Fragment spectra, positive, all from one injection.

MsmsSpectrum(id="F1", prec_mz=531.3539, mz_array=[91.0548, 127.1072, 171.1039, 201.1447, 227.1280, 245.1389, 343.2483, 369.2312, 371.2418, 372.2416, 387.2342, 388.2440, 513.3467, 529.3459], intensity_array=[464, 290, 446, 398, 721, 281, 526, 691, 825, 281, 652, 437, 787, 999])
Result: Ion formula probably C26H52NaO9+. Another ion of the same compound would help confirm this. It comes off at 6.3 min.

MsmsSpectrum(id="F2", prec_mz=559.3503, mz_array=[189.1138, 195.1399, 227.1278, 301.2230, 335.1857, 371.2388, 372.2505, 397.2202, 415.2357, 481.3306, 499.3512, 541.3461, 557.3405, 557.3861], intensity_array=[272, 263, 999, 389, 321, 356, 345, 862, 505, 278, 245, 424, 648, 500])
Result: Ion formula probably C29H51O10+. A better scan would help confirm this. It comes off at 6.4 min.

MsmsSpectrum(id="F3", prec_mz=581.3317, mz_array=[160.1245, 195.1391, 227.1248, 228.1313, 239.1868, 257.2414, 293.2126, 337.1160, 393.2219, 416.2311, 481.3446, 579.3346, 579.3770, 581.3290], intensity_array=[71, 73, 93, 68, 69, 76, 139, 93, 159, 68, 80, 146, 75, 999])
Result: Ion formula probably C29H50NaO10+. It comes off at 6.4 min.
Peak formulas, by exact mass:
195.1391 C12H19O2+
227.1248 C10H20NaO4+
293.2126 C18H29O3+
393.2219 C20H34NaO6+
581.3290 C29H50NaO10+ precursor

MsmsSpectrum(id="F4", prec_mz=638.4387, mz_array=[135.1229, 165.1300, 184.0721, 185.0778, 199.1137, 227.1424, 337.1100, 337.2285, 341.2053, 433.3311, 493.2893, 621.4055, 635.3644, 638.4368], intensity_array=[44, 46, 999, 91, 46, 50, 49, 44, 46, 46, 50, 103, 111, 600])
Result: Likely the lipid PS O-26:0 (C32H64NO9P, [M+H]+). It comes off at 6.4 min.
Peak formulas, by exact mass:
184.0721 C5H15NO4P+
227.1424 C16H19O+
493.2893 C24H46O8P+
638.4368 C32H65NO9P+ precursor

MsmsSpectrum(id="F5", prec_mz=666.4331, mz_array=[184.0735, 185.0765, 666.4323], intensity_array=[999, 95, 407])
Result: Tentatively the lipid PC 25:1;O2 (C33H64NO10P, [M+H]+). It comes off at 6.4 min.
Peak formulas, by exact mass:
184.0735 C5H15NO4P+
666.4323 C33H65NO10P+ precursor

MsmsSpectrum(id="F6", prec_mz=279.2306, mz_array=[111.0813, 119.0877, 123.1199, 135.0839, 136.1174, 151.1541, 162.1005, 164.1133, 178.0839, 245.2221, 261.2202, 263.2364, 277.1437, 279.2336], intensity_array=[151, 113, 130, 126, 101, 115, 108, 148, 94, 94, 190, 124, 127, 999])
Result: Ion formula probably C18H31O2+. It comes off at 6.4 min.

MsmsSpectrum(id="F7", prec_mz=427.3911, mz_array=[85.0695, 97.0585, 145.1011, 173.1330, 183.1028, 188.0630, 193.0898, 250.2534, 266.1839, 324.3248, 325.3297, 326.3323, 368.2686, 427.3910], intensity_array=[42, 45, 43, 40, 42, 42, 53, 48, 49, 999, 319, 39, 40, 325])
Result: Tentatively carboxymethyl-dimethyl-[3-(octadecanoylamino)propyl]azanium, CCCCCCCCCCCCCCCCCC(=O)NCCC[N+](C)(C)CC(=O)[O-] or a related isomer (C25H50N2O3, [M+H]+). It comes off at 6.4 min.
Possible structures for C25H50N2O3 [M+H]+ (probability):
carboxymethyl-dimethyl-[3-(octadecanoylamino)propyl]azanium, CCCCCCCCCCCCCCCCCC(=O)NCCC[N+](C)(C)CC(=O)[O-] 55%
not listed 45%
Peak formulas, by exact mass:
145.1011 C11H13+
173.1330 C13H17+
183.1028 C10H15O3+
250.2534 C17H32N+
324.3248 C21H42NO+
427.3910 C25H51N2O3+ precursor

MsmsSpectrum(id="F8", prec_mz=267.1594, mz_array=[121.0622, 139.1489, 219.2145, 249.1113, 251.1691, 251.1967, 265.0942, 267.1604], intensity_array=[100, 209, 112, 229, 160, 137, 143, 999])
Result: Ion formula probably C15H23O4+. A better scan would help confirm this. It comes off at 6.4 min.

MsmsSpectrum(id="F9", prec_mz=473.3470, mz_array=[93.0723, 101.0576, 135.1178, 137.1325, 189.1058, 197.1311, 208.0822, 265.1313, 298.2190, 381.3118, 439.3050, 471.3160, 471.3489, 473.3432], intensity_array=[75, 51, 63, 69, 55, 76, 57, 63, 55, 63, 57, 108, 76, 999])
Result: Ion formula probably C26H49O7+. A better scan would help confirm this. It comes off at 6.4 min.

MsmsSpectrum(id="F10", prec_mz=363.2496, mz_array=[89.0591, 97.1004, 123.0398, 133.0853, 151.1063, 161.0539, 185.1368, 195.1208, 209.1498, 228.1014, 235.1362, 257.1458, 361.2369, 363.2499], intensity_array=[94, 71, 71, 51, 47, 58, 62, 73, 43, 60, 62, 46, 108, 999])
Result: Ion formula probably C20H36NaO4+. A better scan would help confirm this. It comes off at 6.5 min.

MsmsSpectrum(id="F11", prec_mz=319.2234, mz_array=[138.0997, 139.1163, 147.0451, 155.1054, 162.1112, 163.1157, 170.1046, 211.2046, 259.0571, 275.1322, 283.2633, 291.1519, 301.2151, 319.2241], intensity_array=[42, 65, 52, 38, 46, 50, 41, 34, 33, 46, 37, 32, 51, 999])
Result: Ion formula probably C20H31O3+. A better scan would help confirm this. It comes off at 6.5 min.

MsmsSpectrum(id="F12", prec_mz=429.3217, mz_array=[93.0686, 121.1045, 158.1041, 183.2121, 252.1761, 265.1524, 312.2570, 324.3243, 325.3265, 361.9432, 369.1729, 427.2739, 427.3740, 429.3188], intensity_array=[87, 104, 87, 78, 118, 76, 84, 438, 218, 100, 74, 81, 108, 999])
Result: Ion formula probably C22H46NaO6+. Another ion of the same compound would help confirm this. It comes off at 6.5 min.

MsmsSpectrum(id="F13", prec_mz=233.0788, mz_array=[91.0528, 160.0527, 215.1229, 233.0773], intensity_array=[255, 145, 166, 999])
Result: Ion formula probably C11H14NaO4+. It comes off at 6.5 min.
Possible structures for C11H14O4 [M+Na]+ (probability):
2-(4-ethoxyphenoxy)propanoic acid, CCOc1ccc(OC(C)C(=O)O)cc1 16%
not listed 84%

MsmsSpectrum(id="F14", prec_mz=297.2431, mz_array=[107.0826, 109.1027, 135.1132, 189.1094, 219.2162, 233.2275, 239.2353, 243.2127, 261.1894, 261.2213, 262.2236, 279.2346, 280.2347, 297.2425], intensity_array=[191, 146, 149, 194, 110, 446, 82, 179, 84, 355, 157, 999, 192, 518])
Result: The ion is C18H33O3+. It comes off at 6.5 min.

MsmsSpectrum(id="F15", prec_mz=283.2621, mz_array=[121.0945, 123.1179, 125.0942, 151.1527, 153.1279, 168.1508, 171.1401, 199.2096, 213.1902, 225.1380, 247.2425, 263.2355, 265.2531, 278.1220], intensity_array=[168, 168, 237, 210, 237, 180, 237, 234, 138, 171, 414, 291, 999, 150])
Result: Ion C18H35O2+, likely [M+H]+ of C18H34O2; structure open. It comes off at 6.5 min.

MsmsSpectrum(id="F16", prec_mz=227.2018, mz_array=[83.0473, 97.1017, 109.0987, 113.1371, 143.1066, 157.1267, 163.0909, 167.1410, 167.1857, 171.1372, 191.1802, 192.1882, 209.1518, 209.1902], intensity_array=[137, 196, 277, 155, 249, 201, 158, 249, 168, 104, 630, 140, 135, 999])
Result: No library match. Formula candidates: C14H27O2+ (44% of fragment height). The first would be C14H26O2 as [M+H]+. Under C14H27O2+: fragment formulas: 209.1902 C14H25O+, 191.1802 C14H23+, 171.1372 C10H19O2+, 143.1066 C8H15O2+, 97.1017 C7H13+. Precursor loses H2O to 209.1902, 2 H2O to 191.1802. It comes off at 6.6 min.

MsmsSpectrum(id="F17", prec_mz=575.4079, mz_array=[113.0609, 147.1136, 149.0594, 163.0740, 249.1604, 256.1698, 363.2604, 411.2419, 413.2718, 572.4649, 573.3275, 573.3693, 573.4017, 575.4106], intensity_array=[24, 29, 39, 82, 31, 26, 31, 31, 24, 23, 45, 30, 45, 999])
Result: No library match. No formula scored well. It comes off at 6.6 min.

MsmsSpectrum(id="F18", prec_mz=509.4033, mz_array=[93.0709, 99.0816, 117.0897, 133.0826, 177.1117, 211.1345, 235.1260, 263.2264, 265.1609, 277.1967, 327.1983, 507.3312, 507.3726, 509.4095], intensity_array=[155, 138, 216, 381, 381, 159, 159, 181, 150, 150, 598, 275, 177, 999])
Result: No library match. No formula scored well. Fragments with one fitting formula: 99.0816 C6H11O+, 93.0709 C7H9+. It comes off at 6.7 min.

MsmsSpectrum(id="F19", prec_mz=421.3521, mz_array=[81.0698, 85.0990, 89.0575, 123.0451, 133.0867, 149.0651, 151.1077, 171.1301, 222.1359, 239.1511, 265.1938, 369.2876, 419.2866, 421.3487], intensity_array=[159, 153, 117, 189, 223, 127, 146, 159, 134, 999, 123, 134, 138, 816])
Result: Ion formula probably C23H49O6+. It comes off at 6.7 min.

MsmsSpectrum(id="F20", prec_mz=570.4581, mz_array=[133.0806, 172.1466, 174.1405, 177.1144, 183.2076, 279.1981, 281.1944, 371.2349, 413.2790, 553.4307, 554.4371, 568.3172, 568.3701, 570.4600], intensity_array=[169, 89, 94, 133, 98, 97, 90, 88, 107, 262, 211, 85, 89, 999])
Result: The ion is C29H64NO9+. A better scan would help confirm this. It comes off at 6.7 min.

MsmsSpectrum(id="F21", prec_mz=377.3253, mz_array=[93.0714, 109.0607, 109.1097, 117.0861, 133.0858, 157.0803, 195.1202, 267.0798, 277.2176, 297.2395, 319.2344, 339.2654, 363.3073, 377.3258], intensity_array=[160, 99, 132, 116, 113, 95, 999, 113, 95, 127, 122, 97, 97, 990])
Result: Ion formula probably C21H45O5+. It comes off at 6.7 min.

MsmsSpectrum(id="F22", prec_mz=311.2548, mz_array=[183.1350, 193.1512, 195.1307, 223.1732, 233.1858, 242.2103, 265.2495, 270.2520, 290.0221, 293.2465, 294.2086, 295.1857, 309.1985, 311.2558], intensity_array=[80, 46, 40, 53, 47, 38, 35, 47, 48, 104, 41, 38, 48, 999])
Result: Ion formula probably C19H35O3+. A better scan would help confirm this. It comes off at 6.7 min.

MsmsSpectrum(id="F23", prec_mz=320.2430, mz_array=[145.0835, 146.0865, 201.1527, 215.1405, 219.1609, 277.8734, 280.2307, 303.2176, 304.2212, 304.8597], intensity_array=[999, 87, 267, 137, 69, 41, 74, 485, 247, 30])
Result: Ion formula probably C16H34NO5+. Another ion of the same compound would help confirm this. Some main peaks are unassigned, so the spectrum may be mixed. It comes off at 6.8 min.

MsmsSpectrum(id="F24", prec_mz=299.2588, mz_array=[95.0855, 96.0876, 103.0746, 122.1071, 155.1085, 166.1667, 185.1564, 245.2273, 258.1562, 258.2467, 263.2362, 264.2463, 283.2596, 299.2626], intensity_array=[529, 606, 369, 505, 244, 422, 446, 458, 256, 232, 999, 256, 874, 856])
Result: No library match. No formula scored well. Precursor loses 2 H2O to 263.2362, 3 H2O to 245.2273. Fragments with one fitting formula: 95.0855 C7H11+. It comes off at 6.8 min.

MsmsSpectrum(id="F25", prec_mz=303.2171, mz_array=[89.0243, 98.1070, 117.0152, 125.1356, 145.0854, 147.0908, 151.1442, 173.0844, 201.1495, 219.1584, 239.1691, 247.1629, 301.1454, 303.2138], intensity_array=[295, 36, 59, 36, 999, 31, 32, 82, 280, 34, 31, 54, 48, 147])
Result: Ion formula probably C16H31O5+. A better scan would help confirm this. It comes off at 6.8 min.
Peak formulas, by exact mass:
89.0243 C3H5O3+
145.0854 C7H13O3+
201.1495 C11H21O3+
303.2138 C16H31O5+ precursor

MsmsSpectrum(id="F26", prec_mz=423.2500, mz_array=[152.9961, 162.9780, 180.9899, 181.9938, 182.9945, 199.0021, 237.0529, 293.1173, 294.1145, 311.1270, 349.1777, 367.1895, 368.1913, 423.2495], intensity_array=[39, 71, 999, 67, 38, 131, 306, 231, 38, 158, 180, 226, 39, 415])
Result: Likely dibutyl 2-dibutoxyphosphorylbutanedioate, CCCCOC(=O)CC(C(=O)OCCCC)P(=O)(OCCCC)OCCCC (C20H39O7P, [M+H]+). It comes off at 6.8 min.
Possible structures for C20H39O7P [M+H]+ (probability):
dibutyl 2-dibutoxyphosphorylbutanedioate, CCCCOC(=O)CC(C(=O)OCCCC)P(=O)(OCCCC)OCCCC 75%
not listed 25%
Peak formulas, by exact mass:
162.9780 C4H4O5P+
180.9899 C4H6O6P+
237.0529 C8H14O6P+
311.1270 C12H24O7P+
349.1777 C16H30O6P+
367.1895 C16H32O7P+
423.2495 C20H40O7P+ precursor

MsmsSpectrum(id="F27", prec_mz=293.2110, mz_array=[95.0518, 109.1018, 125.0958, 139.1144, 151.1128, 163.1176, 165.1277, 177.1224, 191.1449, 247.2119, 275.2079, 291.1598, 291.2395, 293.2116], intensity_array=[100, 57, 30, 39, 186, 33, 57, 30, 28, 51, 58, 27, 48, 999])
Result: Ion formula probably C18H29O3+. It comes off at 6.8 min.

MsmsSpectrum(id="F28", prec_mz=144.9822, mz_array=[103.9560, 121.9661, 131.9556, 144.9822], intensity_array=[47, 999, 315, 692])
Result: Ion formula probably C2H7ClO3P+. A better scan would help confirm this. Some main peaks are unassigned, so the spectrum may be mixed. It comes off at 6.8 min.

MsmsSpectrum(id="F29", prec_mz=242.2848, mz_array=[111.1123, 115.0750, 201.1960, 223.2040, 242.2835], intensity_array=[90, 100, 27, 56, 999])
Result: Ion formula probably C16H36N+. It comes off at 6.8 min.

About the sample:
Acquired on: maXis
Study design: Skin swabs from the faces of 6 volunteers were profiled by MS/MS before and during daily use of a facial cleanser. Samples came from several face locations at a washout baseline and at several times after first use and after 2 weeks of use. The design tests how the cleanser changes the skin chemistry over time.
Run type: blank
Study: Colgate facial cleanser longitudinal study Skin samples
